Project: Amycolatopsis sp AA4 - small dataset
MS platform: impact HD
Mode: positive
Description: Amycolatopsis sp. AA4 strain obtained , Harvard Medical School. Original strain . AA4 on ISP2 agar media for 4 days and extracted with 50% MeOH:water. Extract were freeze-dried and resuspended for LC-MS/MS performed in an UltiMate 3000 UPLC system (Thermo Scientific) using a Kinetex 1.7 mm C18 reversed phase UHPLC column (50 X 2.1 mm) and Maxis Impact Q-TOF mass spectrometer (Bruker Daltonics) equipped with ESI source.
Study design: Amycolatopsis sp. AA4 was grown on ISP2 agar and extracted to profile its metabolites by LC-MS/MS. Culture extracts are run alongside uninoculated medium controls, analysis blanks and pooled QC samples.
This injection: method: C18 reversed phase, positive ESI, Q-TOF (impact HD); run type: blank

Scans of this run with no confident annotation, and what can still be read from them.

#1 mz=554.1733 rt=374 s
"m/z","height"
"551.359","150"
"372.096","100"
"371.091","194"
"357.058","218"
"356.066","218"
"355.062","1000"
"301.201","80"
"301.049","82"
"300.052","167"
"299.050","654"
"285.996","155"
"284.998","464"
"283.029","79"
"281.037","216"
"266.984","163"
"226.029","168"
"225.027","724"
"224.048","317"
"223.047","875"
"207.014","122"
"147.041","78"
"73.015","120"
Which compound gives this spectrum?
Not annotated.

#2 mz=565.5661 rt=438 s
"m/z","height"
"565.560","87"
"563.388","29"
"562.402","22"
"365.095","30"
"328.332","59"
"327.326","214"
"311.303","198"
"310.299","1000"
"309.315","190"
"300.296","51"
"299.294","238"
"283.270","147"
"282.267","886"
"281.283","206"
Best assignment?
Candidate ion formulas, none certain: C36H73N2O2+ (63% of fragment height).

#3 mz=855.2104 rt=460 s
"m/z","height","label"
"855.212","1000","C42H40NaO18+ (precursor)"
"432.074","20",""
"430.082","45",""
"429.083","36",""
"372.094","24",""
"371.092","24","C23H15O5+"
"360.022","34",""
"359.018","48",""
"358.065","47",""
"357.059","107",""
"356.063","113",""
"355.059","148",""
"341.017","33",""
"323.135","18","C13H23O9+"
"301.043","20",""
"299.054","48",""
"286.990","18","C6H7O13+"
"284.997","36",""
"281.039","18",""
"266.993","26",""
"224.047","20","C14H8O3+•"
"223.048","51",""
What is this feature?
Tentative composition C42H40NaO18+. A better scan would help confirm this. Estimated probability 0.85.

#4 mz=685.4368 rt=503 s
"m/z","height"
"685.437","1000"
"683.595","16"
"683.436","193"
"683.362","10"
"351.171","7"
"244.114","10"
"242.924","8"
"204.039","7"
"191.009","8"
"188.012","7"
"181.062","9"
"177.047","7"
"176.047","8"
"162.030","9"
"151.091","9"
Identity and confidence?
Tentative composition C42H63NaO4P+. Another ion of the same compound would help confirm this.

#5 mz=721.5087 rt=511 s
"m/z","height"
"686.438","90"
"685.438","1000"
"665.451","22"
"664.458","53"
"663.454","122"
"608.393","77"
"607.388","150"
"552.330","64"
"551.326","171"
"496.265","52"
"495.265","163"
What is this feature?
Tentative composition C44H70N2O4P+. Another ion of the same compound would help confirm this. Some main peaks are unassigned, so the spectrum may be mixed.

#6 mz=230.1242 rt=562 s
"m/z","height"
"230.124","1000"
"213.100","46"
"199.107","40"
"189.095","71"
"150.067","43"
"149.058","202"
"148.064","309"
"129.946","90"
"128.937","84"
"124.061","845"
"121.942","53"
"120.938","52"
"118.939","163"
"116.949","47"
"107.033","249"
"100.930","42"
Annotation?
Not annotated.

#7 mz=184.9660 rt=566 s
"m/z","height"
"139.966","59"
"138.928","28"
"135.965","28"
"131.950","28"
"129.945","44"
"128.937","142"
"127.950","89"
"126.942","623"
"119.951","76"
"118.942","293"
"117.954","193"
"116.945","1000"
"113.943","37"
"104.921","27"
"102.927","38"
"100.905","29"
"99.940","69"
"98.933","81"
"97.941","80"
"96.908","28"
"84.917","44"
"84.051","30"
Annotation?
Reads as inorganic or metal-containing ion. Estimated probability 0.80.

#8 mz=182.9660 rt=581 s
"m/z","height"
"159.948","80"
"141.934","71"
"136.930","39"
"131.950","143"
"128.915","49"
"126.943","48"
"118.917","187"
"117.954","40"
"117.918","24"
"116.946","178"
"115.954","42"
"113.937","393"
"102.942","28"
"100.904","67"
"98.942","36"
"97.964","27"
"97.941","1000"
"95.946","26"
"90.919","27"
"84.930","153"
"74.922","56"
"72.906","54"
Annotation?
Reads as inorganic or metal-containing ion. Estimated probability 0.80.

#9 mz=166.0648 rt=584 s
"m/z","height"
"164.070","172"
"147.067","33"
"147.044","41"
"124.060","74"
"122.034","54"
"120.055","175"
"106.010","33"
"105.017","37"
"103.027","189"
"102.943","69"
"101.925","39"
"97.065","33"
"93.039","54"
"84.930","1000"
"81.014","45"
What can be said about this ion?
Not annotated.

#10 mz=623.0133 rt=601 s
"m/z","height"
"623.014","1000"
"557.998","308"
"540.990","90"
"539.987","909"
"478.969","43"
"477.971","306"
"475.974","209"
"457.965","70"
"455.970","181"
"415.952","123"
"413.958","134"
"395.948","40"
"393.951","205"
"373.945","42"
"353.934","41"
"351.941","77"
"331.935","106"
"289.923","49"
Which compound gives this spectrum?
Reads as inorganic or metal-containing ion. Estimated probability 0.80.
